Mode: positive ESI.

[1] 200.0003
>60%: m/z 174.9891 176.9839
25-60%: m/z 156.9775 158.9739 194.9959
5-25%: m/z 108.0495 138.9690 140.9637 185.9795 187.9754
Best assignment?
Likely inorganic or metal-containing ion. Elutes at 3.4 min.

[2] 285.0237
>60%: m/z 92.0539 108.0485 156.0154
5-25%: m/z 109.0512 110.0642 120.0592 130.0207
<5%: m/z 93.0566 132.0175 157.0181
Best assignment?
[M+H]+ of C10H9ClN4O2S, probably Sulfachloropyridazine, Nc1ccc(S(=O)(=O)Nc2ccc(Cl)nn2)cc1. Elutes at 3.4 min.

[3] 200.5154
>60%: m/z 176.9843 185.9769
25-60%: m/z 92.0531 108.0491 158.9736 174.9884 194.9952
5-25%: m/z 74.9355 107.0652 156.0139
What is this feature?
Likely inorganic or metal-containing ion. Elutes at 3.4 min.

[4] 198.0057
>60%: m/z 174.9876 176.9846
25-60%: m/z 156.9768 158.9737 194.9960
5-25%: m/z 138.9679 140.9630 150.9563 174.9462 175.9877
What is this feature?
Likely inorganic or metal-containing ion. Elutes at 3.4 min.

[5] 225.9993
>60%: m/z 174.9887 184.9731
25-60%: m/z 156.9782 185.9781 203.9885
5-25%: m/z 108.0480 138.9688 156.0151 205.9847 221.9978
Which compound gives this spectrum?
Likely inorganic or metal-containing ion. Elutes at 3.4 min.

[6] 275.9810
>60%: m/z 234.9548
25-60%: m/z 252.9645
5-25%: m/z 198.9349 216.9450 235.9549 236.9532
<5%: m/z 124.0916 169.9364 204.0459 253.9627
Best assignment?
Likely inorganic or metal-containing ion. Elutes at 3.5 min.

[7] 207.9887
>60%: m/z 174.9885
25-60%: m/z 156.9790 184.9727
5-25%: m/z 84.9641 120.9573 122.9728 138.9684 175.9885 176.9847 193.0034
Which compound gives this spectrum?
Likely inorganic or metal-containing ion. Elutes at 3.6 min.

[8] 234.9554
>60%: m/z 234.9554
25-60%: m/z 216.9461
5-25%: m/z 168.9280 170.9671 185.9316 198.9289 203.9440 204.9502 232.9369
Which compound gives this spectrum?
Likely inorganic or metal-containing ion. Elutes at 3.8 min.

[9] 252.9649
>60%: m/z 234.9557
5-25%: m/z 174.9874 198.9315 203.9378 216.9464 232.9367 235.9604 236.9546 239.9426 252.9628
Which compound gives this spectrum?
Likely inorganic or metal-containing ion. Elutes at 3.8 min.

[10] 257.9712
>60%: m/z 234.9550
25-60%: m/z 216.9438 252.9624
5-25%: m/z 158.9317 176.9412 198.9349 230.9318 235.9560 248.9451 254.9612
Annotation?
Likely inorganic or metal-containing ion. Elutes at 3.9 min.

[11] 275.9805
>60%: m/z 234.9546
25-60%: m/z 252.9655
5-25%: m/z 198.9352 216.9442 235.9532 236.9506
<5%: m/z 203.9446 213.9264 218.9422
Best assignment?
Likely inorganic or metal-containing ion. Elutes at 4.0 min.

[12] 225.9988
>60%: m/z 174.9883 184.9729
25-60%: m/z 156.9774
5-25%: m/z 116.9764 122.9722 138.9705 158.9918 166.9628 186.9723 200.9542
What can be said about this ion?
Likely inorganic or metal-containing ion. Elutes at 4.1 min.

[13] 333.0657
>60%: m/z 333.0656 [C12H14N4NaO4S+ (precursor)]
5-25%: m/z 92.0515 [C6H6N+] 108.0490 [C3H10NOS+] 127.0561 154.0659 156.0151 156.0802 [C9H11NNa+] 177.0548 245.1043 331.2129
Annotation?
Tentatively Sulfadimethoxine, COc1cc(NS(=O)(=O)c2ccc(N)cc2)nc(OC)n1 (C12H14N4O4S, [M+Na]+). Class: Benzene and substituted derivatives. Elutes at 4.1 min.
Chance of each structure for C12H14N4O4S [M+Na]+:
- Sulfadimethoxine, COc1cc(NS(=O)(=O)c2ccc(N)cc2)nc(OC)n1 (62%)
- Sulfadoxine, COc1ncnc(NS(=O)(=O)c2ccc(N)cc2)c1OC (13%)
- sulphamoprine, COc1cc(OC)nc(NS(=O)(=O)c2ccc(N)cc2)n1 (4%)
- not listed (21%)

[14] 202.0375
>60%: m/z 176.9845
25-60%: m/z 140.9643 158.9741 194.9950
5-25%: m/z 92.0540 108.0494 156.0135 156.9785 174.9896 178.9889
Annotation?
Likely inorganic or metal-containing ion. Elutes at 4.1 min.

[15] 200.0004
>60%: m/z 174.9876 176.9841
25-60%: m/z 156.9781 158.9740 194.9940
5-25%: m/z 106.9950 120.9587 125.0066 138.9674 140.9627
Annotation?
Likely inorganic or metal-containing ion. Elutes at 4.2 min.

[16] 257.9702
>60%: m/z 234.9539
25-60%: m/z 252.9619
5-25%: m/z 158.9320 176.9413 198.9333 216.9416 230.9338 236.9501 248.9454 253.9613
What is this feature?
Likely inorganic or metal-containing ion. Elutes at 4.4 min.

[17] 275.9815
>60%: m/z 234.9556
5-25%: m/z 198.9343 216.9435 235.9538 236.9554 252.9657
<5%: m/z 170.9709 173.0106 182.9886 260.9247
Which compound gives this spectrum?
Likely inorganic or metal-containing ion. Elutes at 4.5 min.

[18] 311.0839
>60%: m/z 156.0807 [C11H10N+]
25-60%: m/z 108.0484 [C3H10NOS+] 156.0156
5-25%: m/z 92.0541 [C3H10NS+] 154.0645 157.0836 173.0618 218.0307 245.1088 311.0829 [C12H15N4O4S+ (precursor)]
What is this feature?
[M+H]+ of C12H14N4O4S, probably Sulfadimethoxine, COc1cc(NS(=O)(=O)c2ccc(N)cc2)nc(OC)n1. Class: Benzene and substituted derivatives. Elutes at 4.6 min.
Chance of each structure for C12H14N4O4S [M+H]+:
- Sulfadimethoxine, COc1cc(NS(=O)(=O)c2ccc(N)cc2)nc(OC)n1 (78%)
- sulphamoprine, COc1cc(OC)nc(NS(=O)(=O)c2ccc(N)cc2)n1 (9%)
- Sulfadoxine, COc1ncnc(NS(=O)(=O)c2ccc(N)cc2)c1OC (5%)
- not listed (8%)

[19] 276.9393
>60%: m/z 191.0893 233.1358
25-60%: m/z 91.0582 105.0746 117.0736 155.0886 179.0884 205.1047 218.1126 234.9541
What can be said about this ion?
Likely inorganic or metal-containing ion. This scan alone may not settle the call. Elutes at 4.7 min.

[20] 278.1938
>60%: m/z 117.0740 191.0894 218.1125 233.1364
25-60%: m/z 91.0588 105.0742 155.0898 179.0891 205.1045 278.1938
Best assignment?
Ion formula probably C20H24N+. This scan alone may not settle the call. Much of the strong signal is not assigned to this ion. Elutes at 4.7 min.

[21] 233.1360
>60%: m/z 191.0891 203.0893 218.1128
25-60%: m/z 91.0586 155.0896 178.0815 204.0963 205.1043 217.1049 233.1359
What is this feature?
Precursor loses C2H4 to 205.1043, C3H6 to 191.0891, C6H6 to 155.0896. Tentative formulas, best first: C15H21S+ 0.79. Assuming C15H21S+: fragments: 217.1049 C14H17S+, 205.1043 C13H17S+, 203.0893 C13H15S+, 191.0891 C12H15S+, 155.0896 C9H15S+, 91.0586 C4H11S+. Elutes at 4.8 min.

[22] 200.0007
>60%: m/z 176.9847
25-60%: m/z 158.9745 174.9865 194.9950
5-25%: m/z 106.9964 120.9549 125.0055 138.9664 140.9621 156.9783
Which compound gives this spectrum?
Likely inorganic or metal-containing ion. Elutes at 4.9 min.

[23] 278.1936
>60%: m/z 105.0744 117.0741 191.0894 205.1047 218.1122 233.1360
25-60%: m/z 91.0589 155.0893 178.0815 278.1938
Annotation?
Precursor loses C2H7N to 233.1360. Tentative formulas, best first: C17H28NS+ 0.62. The first would be C17H27NS as [M+H]+. Assuming C17H28NS+: fragments: 233.1360 C15H21S+, 205.1047 C13H17S+, 191.0894 C12H15S+, 155.0893 C9H15S+, 117.0741 C6H13S+, 105.0744 C5H13S+, 91.0589 C4H11S+. Elutes at 5.3 min.

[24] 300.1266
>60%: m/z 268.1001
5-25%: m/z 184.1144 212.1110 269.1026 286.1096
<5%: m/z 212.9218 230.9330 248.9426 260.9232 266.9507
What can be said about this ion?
Precursor loses CH4O to 268.1001. Tentative formulas, best first: C14H22NO4S+ 0.12. Elutes at 5.3 min.

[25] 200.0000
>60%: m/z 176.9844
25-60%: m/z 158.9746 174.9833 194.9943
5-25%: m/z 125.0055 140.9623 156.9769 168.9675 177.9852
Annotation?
Likely inorganic or metal-containing ion. Elutes at 5.4 min.

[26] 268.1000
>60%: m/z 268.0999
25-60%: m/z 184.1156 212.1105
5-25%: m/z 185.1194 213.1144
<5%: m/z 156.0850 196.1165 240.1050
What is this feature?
Ion formula probably C16H14NO3+. This scan alone may not settle the call. Much of the strong signal is not assigned to this ion. Elutes at 5.7 min.

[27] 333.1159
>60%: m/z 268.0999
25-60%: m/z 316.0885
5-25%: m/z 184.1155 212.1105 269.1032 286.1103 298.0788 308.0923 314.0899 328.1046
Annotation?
Likely metal adduct ion. Elutes at 5.8 min.

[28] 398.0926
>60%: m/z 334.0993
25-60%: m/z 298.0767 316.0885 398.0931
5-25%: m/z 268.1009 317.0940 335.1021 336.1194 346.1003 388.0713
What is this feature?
Tentative formulas, best first: C17H20NO8S+ 0.52. Assuming C17H20NO8S+: main product ions: 316.0885 C13H18NO6S+, 298.0767 C13H16NO5S+. Elutes at 5.8 min.

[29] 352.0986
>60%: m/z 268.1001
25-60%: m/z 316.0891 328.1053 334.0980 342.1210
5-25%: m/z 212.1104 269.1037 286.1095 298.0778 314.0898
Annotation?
[M+K]+ of C18H19NO4, probably Coumarin 314, CCOC(=O)c1cc2cc3c4c(c2oc1=O)CCCN4CCC3. Elutes at 5.8 min.

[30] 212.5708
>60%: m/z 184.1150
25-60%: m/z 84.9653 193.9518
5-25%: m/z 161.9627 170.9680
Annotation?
Likely inorganic or metal-containing ion. Elutes at 5.9 min.

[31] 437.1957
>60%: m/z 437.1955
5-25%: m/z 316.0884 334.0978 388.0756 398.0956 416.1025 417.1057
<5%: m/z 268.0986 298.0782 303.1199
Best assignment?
Ion formula probably C24H30NaO6+. This scan alone may not settle the call. Elutes at 5.9 min.

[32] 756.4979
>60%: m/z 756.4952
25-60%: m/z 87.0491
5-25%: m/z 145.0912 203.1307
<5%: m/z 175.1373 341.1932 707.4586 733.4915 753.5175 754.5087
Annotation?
Ion formula probably C40H70NO12+. This scan alone may not settle the call. Elutes at 9.6 min.

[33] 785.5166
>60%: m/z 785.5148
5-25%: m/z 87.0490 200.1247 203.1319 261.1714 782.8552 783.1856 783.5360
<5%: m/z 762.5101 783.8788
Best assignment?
Ion formula probably C41H74N2O10P+. This scan alone may not settle the call. Elutes at 9.8 min.

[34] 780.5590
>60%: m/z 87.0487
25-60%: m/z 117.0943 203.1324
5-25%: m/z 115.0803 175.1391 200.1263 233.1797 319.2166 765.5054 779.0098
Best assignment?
Composition C44H79NO8P+; not identified further. This scan alone may not settle the call. Much of the strong signal is not assigned to this ion. Elutes at 9.8 min.

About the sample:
Mass spectrometer: impact
Run type: pooled QC
Method: LC-MS C18 positive ESI, maXis Impact
Accession: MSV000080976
